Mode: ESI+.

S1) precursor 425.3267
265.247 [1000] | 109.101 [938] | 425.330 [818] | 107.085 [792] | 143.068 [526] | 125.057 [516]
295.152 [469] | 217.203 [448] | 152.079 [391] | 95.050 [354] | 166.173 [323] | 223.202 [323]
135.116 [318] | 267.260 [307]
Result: By mass alone: 109.101 C8H13+. Retention 474 s.

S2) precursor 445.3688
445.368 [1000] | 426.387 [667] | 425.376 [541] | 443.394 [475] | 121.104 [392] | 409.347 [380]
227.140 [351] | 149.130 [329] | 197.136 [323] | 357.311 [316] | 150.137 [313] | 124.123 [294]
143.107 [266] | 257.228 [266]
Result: Best ion formula, uncertain: C29H49O3+. This scan alone may not settle the call. Much of the strong signal is not assigned to this ion. Retention 473 s.

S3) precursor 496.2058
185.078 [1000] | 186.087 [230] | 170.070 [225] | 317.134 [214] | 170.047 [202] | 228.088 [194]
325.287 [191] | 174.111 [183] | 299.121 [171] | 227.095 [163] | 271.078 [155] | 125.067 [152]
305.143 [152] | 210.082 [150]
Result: Best ion formula, uncertain: C20H34NO13+. This scan alone may not settle the call. Retention 134 s.

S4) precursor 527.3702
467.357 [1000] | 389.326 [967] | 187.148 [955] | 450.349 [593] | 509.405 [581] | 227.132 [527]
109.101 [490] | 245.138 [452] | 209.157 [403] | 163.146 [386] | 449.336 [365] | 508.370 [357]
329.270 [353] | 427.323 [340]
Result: By mass alone: 109.101 C8H13+. Retention 394 s.

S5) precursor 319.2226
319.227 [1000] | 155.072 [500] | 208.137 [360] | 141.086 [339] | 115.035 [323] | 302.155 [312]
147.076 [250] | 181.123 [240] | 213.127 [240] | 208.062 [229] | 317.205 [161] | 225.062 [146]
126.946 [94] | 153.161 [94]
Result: Best ion formula, uncertain: C18H32NaO3+. Another ion of the same compound would help confirm this. Retention 295 s.

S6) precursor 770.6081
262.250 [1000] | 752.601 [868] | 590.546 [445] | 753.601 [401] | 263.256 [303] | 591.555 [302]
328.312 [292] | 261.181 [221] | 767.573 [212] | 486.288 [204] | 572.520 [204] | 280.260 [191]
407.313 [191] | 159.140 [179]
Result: Best ion formula, uncertain: C44H84NO9+. Retention 582 s.
Fragment ions: 752.601 C44H82NO8+ (H2O lost); 590.546 C38H72NO3+; 572.520 C34H70NO5+; 407.313 C25H43O4+; 262.250 C18H32N+

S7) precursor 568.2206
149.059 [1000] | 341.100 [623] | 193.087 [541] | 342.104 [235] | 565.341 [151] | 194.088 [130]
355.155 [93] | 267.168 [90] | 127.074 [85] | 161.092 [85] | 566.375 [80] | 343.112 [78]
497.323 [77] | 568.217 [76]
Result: Likely formula C30H30O10 ([M+NH4]+, ion C30H34NO10+). This scan alone may not settle the call. Retention 365 s.
Fragment ions: 568.217 C30H34NO10+ (precursor); 355.155 C21H23O5+; 341.100 C19H17O6+; 193.087 C11H13O3+; 149.059 C9H9O2+; 127.074 C7H11O2+
Chance of each structure for C30H30O10 [M+NH4]+: O=C(OCCOCCOC(=O)c1ccccc1C(=O)OCCOCCOC(=O)c1ccccc1)c1ccccc1 (in silico): 0.12; O=C(OCCOCCOC(=O)c1ccc(C(=O)OCCOCCOC(=O)c2ccccc2)cc1)c1ccccc1 (in silico): 0.05; none of these: 0.83

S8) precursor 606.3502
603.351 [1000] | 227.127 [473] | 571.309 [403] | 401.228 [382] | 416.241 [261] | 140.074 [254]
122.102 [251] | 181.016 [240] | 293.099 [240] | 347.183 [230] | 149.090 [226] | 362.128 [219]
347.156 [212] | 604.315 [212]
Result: Best ion formula, uncertain: C29H52NO12+. Another ion of the same compound would help confirm this. Retention 305 s.

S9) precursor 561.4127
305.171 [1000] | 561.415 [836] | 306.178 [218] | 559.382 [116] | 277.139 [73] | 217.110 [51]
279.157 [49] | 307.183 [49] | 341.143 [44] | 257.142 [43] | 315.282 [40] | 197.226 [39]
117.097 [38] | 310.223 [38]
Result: Best ion formula, uncertain: C34H57O6+. This scan alone may not settle the call. Much of the strong signal is not assigned to this ion. Retention 535 s.

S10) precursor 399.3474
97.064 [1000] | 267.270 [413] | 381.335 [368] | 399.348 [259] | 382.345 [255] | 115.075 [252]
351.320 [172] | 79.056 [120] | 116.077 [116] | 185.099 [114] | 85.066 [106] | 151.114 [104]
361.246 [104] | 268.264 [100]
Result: Likely formula C24H46O4 ([M+H]+, ion C24H47O4+). Class: Fatty Acyls. Retention 470 s.
Fragment ions: 399.348 C24H47O4+ (precursor); 381.335 C24H45O3+ (H2O lost); 267.270 C18H35O+; 115.075 C6H11O2+; 97.064 C6H9O+; 85.066 C5H9O+

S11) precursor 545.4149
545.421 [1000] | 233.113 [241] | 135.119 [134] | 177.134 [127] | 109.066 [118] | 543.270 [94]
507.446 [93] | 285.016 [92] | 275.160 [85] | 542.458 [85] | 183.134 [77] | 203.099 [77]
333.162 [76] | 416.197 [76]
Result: By mass alone: 109.066 C7H9O+. Retention 562 s.

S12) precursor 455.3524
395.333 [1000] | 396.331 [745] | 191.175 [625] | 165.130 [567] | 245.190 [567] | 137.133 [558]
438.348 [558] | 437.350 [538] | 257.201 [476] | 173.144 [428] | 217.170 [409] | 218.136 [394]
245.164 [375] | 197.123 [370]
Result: Mass differences fit C2H4O2 to 395.333. By mass alone: 137.133 C10H17+. Retention 480 s.

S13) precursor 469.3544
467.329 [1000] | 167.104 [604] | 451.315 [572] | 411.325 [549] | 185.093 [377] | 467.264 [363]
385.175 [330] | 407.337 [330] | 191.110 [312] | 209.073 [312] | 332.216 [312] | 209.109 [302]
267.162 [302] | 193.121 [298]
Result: No annotation. Retention 459 s.

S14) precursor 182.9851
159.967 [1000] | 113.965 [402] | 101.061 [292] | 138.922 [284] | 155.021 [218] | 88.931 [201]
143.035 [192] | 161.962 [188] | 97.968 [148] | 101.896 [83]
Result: Reads as inorganic or metal-containing ion. This scan alone may not settle the call. Retention 350 s.

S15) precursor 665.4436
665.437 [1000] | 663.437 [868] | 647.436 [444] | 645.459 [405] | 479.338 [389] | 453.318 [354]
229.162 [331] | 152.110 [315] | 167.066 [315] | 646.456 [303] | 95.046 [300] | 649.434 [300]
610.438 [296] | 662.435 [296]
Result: Mass differences fit H2O to 647.436. Retention 460 s.

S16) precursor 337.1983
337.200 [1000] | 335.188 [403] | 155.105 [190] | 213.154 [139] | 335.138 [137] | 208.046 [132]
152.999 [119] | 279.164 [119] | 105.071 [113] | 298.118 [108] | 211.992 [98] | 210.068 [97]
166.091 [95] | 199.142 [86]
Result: Best ion formula, uncertain: C17H30NaO5+. Another ion of the same compound would help confirm this. Retention 215 s.

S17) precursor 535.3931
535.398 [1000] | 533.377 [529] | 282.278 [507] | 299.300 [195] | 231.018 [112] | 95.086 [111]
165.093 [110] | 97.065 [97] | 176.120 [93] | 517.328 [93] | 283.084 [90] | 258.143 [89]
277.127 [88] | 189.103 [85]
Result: By mass alone: 95.086 C7H11+. Retention 522 s.

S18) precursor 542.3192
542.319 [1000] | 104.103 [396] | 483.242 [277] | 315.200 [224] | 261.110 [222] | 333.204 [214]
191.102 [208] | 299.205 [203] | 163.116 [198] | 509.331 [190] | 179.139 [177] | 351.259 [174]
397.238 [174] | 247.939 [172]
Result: The ion is C26H50NNaO7P+. Another ion of the same compound would help confirm this. Retention 342 s.

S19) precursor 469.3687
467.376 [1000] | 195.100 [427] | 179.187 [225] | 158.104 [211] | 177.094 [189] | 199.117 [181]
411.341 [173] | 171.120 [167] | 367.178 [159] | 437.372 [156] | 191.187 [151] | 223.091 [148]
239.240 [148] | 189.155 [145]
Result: Best ion formula, uncertain: C31H49O3+. This scan alone may not settle the call. Much of the strong signal is not assigned to this ion. Retention 500 s.

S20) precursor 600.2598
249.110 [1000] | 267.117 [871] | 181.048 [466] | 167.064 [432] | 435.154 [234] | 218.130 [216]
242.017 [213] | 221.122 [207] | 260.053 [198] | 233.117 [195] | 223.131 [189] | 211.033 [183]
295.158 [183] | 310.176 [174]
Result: Best ion formula, uncertain: C28H42NO13+. This scan alone may not settle the call. Retention 165 s.
Fragment ions: 267.117 C21H15+; 260.053 C13H10NO5+; 249.110 C14H17O4+; 233.117 C14H17O3+; 181.048 C9H9O4+

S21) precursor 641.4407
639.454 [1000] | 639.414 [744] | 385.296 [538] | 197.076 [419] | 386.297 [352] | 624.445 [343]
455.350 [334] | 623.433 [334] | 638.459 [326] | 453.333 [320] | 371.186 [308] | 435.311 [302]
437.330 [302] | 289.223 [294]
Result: Mass differences fit H2O to 623.433. Retention 461 s.

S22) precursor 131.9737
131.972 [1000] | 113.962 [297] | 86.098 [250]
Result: Reads as inorganic or metal-containing ion. Retention 264 s.

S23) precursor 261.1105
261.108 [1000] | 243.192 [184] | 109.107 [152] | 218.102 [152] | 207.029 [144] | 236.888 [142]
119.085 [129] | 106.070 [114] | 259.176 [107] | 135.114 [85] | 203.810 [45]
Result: Best ion formula, uncertain: C13H18NaO4+. This scan alone may not settle the call. Retention 318 s.

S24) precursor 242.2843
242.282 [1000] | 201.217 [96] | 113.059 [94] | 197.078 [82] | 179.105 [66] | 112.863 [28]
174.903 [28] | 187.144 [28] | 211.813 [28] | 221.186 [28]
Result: Best ion formula, uncertain: C16H36N+. Retention 549 s.

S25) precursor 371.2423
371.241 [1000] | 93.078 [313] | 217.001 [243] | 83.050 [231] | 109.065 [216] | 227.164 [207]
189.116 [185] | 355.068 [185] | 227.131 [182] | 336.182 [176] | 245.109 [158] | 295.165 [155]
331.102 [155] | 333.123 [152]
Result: By mass alone: 83.050 C5H7O+. Retention 335 s.

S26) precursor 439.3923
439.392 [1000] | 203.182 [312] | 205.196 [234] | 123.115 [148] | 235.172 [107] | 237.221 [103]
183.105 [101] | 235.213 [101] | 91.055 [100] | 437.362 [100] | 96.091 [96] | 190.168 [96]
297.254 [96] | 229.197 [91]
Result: Best ion formula, uncertain: C31H51O+. This scan alone may not settle the call. Retention 564 s.

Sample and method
Instrument: maXis
Sample: run type: blank
Title: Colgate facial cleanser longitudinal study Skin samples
Keywords: Facial cleanser, skin, temporal
